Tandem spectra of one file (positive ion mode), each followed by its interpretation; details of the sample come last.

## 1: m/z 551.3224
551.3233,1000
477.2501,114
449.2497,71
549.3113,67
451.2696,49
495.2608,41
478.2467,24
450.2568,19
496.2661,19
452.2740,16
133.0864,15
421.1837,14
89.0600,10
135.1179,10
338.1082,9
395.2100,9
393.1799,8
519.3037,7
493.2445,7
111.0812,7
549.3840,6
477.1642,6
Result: Best ion formula, uncertain: C33H44FN2O4+. This scan alone may not settle the call. RT 506 s.
Possible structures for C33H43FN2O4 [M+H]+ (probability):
- Cc1nc2c(cc(C3CCC(C)(C)CC3)n2C)c(-c2cc(F)c3c(c2C)CCCO3)c1C(OC(C)(C)C)C(=O)O 0.27
- not listed 0.73
Fragment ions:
- 551.3233 C33H44FN2O4+ (precursor)
- 519.3037 C32H40FN2O3+
- 495.2608 C29H36FN2O4+
- 493.2445 C29H34FN2O4+
- 477.2501 C29H34FN2O3+
- 451.2696 C31H35N2O+
- 450.2568 C32H33FN+
- 449.2497 C29H34FO3+
- 421.1837 C26H26FO4+
- 395.2100 C24H28FN2O2+
- 393.1799 C23H25N2O4+
- 111.0812 C7H11O+

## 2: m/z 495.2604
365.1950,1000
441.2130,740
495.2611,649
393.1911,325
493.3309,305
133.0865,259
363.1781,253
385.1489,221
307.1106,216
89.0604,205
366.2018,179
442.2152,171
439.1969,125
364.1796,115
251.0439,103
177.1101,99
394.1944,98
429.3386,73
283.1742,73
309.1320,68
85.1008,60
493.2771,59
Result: Best ion formula, uncertain: C30H40O4P+. This scan alone may not settle the call. Much of the strong signal is not assigned to this ion. RT 486 s.

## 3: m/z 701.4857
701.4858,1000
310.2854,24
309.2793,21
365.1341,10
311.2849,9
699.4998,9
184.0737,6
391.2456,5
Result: Tentatively CCCCCCCCC=CCCCCCCCC(=O)OCCOCCOCCOCCOCCOCCOCCOCCOCCO or a related isomer (C36H70O11, [M+Na]+). RT 508 s.
Possible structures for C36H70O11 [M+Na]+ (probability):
- CCCCCCCCC=CCCCCCCCC(=O)OCCOCCOCCOCCOCCOCCOCCOCCOCCO 0.68
- not listed 0.32

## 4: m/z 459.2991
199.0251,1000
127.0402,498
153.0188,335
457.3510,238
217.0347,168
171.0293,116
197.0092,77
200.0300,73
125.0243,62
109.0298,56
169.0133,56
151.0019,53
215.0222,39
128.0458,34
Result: Likely formula C24H42O8 ([M+H]+, ion C24H43O8+). This scan alone may not settle the call. RT 496 s.
Possible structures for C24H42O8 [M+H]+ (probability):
- tetrabutyl butane-1,2,3,4-tetracarboxylate, CCCCOC(=O)CC(C(=O)OCCCC)C(CC(=O)OCCCC)C(=O)OCCCC 0.30
- tetrakis(2-methylpropyl) butane-1,2,3,4-tetracarboxylate, CC(C)COC(=O)CC(C(=O)OCC(C)C)C(CC(=O)OCC(C)C)C(=O)OCC(C)C 0.10
- tetrabutan-2-yl butane-1,2,3,4-tetracarboxylate, CCC(C)OC(=O)CC(C(=O)OC(C)CC)C(CC(=O)OC(C)CC)C(=O)OC(C)CC 0.04
- tetratert-butyl butane-1,2,3,4-tetracarboxylate, CC(C)(C)OC(=O)CC(C(=O)OC(C)(C)C)C(CC(=O)OC(C)(C)C)C(=O)OC(C)(C)C 0.03
- not listed 0.53
Fragment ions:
- 217.0347 C8H9O7+
- 199.0251 C8H7O6+
- 197.0092 C8H5O6+
- 171.0293 C7H7O5+
- 169.0133 C7H5O5+
- 153.0188 C7H5O4+
- 127.0402 C6H7O3+
- 125.0243 C6H5O3+
- 109.0298 C6H5O2+

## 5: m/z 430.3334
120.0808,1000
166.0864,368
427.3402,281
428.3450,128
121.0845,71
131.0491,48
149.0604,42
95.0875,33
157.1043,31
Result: A weak lead: FA 18:1 amide of phenylalanine, C27H43NO3, [M+H]+. This scan alone may not settle the call. RT 508 s.
Fragment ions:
- 166.0864 C9H12NO2+
- 149.0604 C9H9O2+
- 131.0491 C9H7O+
- 120.0808 C8H10N+

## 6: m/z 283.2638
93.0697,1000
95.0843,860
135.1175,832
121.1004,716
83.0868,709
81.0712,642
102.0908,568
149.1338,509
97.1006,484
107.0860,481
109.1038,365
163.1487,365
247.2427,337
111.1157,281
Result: Likely formula C18H34O2 ([M+H]+, ion C18H35O2+). RT 513 s.
Fragment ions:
- 247.2427 C18H31+
- 149.1338 C11H17+
- 135.1175 C10H15+
- 121.1004 C9H13+
- 111.1157 C8H15+
- 107.0860 C8H11+
- 97.1006 C7H13+
- 95.0843 C7H11+
- 93.0697 C7H9+
- 83.0868 C6H11+
- 81.0712 C6H9+

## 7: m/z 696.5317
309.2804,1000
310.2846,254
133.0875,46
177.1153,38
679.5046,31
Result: Tentatively CCCCCCCCC=CCCCCCCCC(=O)OCCOCCOCCOCCOCCOCCOCCOCCOCCO or a related isomer (C36H70O11, [M+NH4]+). RT 509 s.
Possible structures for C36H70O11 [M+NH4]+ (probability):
- CCCCCCCCC=CCCCCCCCC(=O)OCCOCCOCCOCCOCCOCCOCCOCCOCCO 0.56
- not listed 0.44
Fragment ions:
- 309.2804 C20H37O2+
- 133.0875 C6H13O3+

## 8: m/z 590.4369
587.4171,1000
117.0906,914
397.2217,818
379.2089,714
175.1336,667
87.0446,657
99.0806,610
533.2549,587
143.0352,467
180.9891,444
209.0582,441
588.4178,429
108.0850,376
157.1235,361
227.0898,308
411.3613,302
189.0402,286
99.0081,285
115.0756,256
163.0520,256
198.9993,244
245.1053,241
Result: By mass alone: 87.0446 C4H7O2+. No formula scored well. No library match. RT 501 s.

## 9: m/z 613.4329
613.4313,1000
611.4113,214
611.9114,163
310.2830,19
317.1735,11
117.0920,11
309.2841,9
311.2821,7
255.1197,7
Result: Best ion formula, uncertain: C32H62NaO9+. Another ion of the same compound would help confirm this. RT 511 s.

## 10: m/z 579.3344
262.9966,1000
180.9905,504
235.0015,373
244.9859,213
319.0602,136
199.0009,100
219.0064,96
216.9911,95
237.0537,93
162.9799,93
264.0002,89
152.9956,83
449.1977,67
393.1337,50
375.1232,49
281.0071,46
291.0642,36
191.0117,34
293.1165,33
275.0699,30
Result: Best ion formula, uncertain: C28H52O10P+. This scan alone may not settle the call. RT 495 s.

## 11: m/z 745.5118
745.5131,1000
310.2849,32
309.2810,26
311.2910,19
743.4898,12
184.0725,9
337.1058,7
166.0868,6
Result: Best ion formula, uncertain: C38H74NaO12+. Another ion of the same compound would help confirm this. RT 506 s.
Fragment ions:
- 745.5131 C38H74NaO12+ (precursor)
- 311.2910 C20H39O2+
- 309.2810 C20H37O2+

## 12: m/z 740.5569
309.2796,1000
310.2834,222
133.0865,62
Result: Likely formula C38H74O12 ([M+NH4]+, ion C38H78NO12+). This scan alone may not settle the call. RT 507 s.
Possible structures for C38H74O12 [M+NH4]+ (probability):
- CCCCCCCCC=CCCCCCCCC(=O)OCCOCCOCCOCCOCCOCCOCCOCCOCCOCCO (in silico) 0.18
- not listed 0.82
Fragment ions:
- 309.2796 C20H37O2+
- 133.0865 C6H13O3+

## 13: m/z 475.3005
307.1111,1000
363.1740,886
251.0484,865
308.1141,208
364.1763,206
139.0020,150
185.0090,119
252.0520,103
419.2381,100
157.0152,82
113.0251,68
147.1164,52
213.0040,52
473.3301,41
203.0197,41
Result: Likely formula C28H43O4P ([M+H]+, ion C28H44O4P+). Likely class: Organic phosphoric acids and derivatives. RT 486 s.
Possible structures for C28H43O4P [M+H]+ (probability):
- bis(2,4-ditert-butylphenyl) hydrogen phosphate, CC(C)(C)c1ccc(OP(=O)(O)Oc2ccc(C(C)(C)C)cc2C(C)(C)C)c(C(C)(C)C)c1 0.30
- bis(2,6-ditert-butylphenyl) hydrogen phosphate, CC(C)(C)c1cccc(C(C)(C)C)c1OP(=O)(O)Oc1c(C(C)(C)C)cccc1C(C)(C)C 0.07
- CC(C)(C)CC(C)(C)c1ccc(OP(=O)(O)Oc2ccc(C(C)(C)CC(C)(C)C)cc2)cc1 0.04
- bis(3,5-ditert-butylphenyl) hydrogen phosphate, CC(C)(C)c1cc(OP(=O)(O)Oc2cc(C(C)(C)C)cc(C(C)(C)C)c2)cc(C(C)(C)C)c1 0.03
- not listed 0.56
Fragment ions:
- 419.2381 C24H36O4P+
- 363.1740 C20H28O4P+
- 307.1111 C16H20O4P+
- 147.1164 C11H15+

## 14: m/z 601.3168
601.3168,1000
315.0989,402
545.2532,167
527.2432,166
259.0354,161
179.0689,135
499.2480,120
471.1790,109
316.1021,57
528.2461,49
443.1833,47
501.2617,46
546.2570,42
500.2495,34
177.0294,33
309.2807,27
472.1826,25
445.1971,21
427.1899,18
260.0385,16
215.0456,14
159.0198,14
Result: Likely formula C28H51O10P ([M+Na]+, ion C28H51NaO10P+). This scan alone may not settle the call. RT 493 s.
Fragment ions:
- 601.3168 C28H51NaO10P+ (precursor)
- 545.2532 C24H43NaO10P+
- 527.2432 C24H41NaO9P+
- 471.1790 C20H33NaO9P+
- 443.1833 C19H33NaO8P+
- 309.2807 C20H37O2+

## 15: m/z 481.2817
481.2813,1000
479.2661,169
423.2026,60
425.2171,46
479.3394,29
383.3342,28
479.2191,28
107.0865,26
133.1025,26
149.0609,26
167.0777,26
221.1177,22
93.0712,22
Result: Best ion formula, uncertain: C32H37N2O2+. This scan alone may not settle the call. RT 495 s.

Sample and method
Species: Homo sapiens
MS platform: maXis
Preparation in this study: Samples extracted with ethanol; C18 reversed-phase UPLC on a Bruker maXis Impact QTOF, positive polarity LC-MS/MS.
Clinical group: healthy late preterm infant
Material: feces
Method: C18 RP-UPLC maXis Impact positive mode
Tags: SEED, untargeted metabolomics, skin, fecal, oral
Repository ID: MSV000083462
